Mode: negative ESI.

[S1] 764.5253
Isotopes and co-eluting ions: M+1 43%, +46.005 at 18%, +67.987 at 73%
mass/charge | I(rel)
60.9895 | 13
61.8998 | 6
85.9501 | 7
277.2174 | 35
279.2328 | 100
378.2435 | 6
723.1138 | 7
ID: The ion is C43H75NO8P-. It comes off at 8.5 min.

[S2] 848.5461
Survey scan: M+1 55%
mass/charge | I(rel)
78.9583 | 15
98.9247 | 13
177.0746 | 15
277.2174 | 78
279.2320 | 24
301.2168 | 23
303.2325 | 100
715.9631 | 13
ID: Ion formula probably C47H79NO10P-. This scan alone may not settle the call. It comes off at 8.5 min.

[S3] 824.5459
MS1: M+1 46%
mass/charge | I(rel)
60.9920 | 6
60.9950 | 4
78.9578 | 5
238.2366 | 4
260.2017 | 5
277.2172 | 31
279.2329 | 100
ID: Likely formula C44H78NO8P ([M+HCOO]-, ion C45H79NO10P-). Likely class: Glycerophospholipids. Confidence 0.71. It comes off at 8.5 min.
Fragment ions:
279.2329: C18H31O2-

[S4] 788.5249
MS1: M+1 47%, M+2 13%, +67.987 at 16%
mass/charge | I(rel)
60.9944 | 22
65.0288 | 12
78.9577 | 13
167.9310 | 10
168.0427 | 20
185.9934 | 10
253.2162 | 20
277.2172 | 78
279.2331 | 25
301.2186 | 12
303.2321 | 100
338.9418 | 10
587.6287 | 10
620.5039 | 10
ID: Ion formula probably C45H75NO8P-. Another ion of the same compound would help confirm this. It comes off at 8.5 min.

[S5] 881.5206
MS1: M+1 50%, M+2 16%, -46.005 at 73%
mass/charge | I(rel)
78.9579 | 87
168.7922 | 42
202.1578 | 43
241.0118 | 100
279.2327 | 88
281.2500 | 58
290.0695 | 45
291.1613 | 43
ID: Ion formula probably C47H78O13P-. It comes off at 8.5 min.

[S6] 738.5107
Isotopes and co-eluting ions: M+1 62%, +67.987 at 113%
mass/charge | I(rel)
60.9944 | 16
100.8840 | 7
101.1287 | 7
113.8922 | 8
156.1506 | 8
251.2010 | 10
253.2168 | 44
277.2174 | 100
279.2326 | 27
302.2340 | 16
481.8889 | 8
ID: Likely formula C41H74NO8P ([M-H]-, ion C41H73NO8P-). Likely class: Glycerophospholipids. This scan alone may not settle the call. Confidence 0.85. It comes off at 8.6 min.
Fragment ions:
277.2174: C18H29O2-
302.2340: C16H32NO4-

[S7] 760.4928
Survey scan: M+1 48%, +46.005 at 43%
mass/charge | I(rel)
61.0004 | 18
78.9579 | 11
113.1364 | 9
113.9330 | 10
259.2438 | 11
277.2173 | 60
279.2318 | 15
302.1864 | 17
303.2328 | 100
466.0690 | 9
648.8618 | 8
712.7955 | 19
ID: Ion formula probably C43H71NO8P-. This scan alone may not settle the call. It comes off at 8.6 min.

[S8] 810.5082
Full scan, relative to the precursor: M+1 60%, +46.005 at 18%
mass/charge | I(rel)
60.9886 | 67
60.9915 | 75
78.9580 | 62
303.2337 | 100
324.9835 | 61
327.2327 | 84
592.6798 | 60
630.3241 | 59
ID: Likely the lipid PE 42:10 (C47H74NO8P, [M-H]-). It comes off at 8.6 min.

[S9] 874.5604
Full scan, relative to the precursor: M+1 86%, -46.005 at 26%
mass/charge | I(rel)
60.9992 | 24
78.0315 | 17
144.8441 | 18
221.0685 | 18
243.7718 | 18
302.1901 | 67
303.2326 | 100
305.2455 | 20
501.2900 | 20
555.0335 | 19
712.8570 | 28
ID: Ion formula probably C49H81NO10P-. It comes off at 8.6 min.

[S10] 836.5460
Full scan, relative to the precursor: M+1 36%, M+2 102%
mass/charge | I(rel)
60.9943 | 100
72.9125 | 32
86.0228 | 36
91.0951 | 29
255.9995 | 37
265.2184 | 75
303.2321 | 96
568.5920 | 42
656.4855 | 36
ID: Ion formula probably C46H79NO10P-. It comes off at 8.6 min.
Fragment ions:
60.9943: CHO3-
265.2184: C17H29O2-
656.4855: C40H67NO4P-

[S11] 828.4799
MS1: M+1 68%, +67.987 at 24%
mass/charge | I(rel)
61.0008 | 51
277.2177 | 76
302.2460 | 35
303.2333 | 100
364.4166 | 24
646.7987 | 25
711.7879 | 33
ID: Tentatively the lipid PE 38:7 (C43H72NO8P, [M-H+HCOONa]-). Another ion of the same compound would help confirm this. Confidence 0.68. It comes off at 8.6 min.
Fragment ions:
277.2177: C18H29O2-
303.2333: C20H31O2-

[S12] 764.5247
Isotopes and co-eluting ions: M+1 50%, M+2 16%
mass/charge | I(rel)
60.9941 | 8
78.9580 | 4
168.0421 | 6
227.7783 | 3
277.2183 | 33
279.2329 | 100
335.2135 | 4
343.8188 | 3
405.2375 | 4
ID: Likely formula C43H76NO8P ([M-H]-, ion C43H75NO8P-). Likely class: Glycerophospholipids. Confidence 0.93. It comes off at 8.6 min.
Ranked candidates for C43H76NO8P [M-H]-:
30% CCC=CCC=CCC=CCCCCCCCC(=O)OCC(COP(=O)(O)OCCN(C)C)OC(=O)CCCCCCCC=CCC=CCCCCC
70% other
Fragment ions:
60.9941: CHO3-
277.2183: C18H29O2-
279.2329: C18H31O2-

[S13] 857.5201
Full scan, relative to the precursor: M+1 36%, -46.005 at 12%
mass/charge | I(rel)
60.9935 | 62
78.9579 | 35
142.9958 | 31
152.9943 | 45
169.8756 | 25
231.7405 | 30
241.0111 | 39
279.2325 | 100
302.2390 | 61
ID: Ion formula probably C45H78O13P-. It comes off at 8.7 min.

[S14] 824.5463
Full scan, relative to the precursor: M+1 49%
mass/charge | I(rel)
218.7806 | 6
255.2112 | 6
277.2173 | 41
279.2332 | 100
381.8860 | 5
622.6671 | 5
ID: Likely the lipid PC 36:5 (C44H78NO8P, [M+HCOO]-). Confidence 0.81. It comes off at 8.7 min.
Fragment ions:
277.2173: C18H29O2-
279.2332: C18H31O2-

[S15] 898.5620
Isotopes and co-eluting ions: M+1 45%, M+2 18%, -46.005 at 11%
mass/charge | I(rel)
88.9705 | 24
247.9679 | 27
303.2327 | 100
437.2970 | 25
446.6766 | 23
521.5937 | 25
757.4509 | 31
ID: Ion formula probably C51H81NO10P-. This scan alone may not settle the call. It comes off at 8.7 min.

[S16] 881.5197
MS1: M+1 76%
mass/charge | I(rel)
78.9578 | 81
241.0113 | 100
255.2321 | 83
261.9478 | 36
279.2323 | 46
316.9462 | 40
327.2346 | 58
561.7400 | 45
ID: The ion is C47H78O13P-. It comes off at 8.7 min.

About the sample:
Source: Mus musculus
Mass spectrometer: Thermo Q Exactive HF-X Orbitrap
Strain: C57BL/6J
Method: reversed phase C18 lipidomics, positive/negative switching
Material: liver
Extract: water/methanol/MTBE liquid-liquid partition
Genotype: wild type
Sample metadata: experimental factor(s): p53 +/+
Data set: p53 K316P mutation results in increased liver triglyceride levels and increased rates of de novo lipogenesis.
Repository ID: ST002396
